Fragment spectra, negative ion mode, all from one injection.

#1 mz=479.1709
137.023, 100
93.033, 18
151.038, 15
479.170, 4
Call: Likely formula C27H28O8 ([M-H]-, ion C27H27O8-).

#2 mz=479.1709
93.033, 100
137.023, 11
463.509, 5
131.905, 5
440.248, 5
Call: Ion formula C27H27O8-; adduct and structure open. A better scan would help confirm this.

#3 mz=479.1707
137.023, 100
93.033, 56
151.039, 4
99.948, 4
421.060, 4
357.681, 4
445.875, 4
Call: Likely formula C27H28O8 ([M-H]-, ion C27H27O8-).

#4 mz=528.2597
220.061, 100 C11H10NO4-
192.029, 45 C9H6NO4-
239.079, 15
267.074, 11
224.055, 4
216.989, 4
279.073, 4
252.053, 3
Call: Tentatively COc1cc2c(c(O)c1OCC=C(C)CCC=C(C)CCC=C(C)C)CN(C(CCC(=O)O)C(=O)O)C2=O (C29H39NO8, [M-H]-). Estimated probability 0.56.
Candidates for C29H39NO8 [M-H]-, with the chance of each: COc1cc2c(c(O)c1OCC=C(C)CCC=C(C)CCC=C(C)C)CN(C(CCC(=O)O)C(=O)O)C2=O 0.56 | other 0.44

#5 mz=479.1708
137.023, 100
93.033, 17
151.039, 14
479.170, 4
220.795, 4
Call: Likely formula C27H28O8 ([M-H]-, ion C27H27O8-).

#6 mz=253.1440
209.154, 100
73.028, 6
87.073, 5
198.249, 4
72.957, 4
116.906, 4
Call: Tentatively C=C1C(=O)OC(CCCCCCCC)C1C(=O)O (C14H22O4, [M-H]-).

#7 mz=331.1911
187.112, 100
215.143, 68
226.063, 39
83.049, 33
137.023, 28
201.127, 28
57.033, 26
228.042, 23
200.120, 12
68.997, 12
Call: Ion formula C20H27O4-; adduct and structure open.

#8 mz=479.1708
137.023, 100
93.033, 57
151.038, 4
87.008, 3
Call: Likely formula C27H28O8 ([M-H]-, ion C27H27O8-).

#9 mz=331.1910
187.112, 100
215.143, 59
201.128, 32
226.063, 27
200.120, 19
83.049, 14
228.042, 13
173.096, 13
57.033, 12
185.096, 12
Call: Ion formula C20H27O4-; adduct and structure open.

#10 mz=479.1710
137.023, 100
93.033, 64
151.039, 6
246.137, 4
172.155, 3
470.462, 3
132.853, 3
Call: Likely formula C27H28O8 ([M-H]-, ion C27H27O8-).

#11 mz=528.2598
220.061, 100 C11H10NO4-
192.029, 41 C9H6NO4-
206.045, 14
205.037, 14 C10H7NO4-•
177.005, 5
178.014, 5
Call: Tentatively COc1cc2c(c(O)c1OCC=C(C)CCC=C(C)CCC=C(C)C)CN(C(CCC(=O)O)C(=O)O)C2=O (C29H39NO8, [M-H]-). Estimated probability 0.56.
Candidates for C29H39NO8 [M-H]-, with the chance of each: COc1cc2c(c(O)c1OCC=C(C)CCC=C(C)CCC=C(C)C)CN(C(CCC(=O)O)C(=O)O)C2=O 0.56 | other 0.44

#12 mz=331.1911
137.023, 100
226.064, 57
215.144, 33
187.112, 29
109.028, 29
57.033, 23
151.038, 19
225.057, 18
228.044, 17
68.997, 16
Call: Ion formula C20H27O4-; adduct and structure open.

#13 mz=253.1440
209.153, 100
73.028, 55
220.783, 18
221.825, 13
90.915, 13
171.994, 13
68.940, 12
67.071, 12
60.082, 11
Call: Likely formula C14H22O4 ([M-H]-, ion C14H21O4-).

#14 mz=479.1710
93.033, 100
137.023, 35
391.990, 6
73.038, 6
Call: Ion formula C27H27O8-; adduct and structure open. A better scan would help confirm this. Much of the strong signal is not assigned to this ion.

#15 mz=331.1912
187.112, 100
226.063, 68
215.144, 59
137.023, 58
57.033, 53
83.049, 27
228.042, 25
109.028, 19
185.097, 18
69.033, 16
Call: Ion formula C20H27O4-; adduct and structure open.
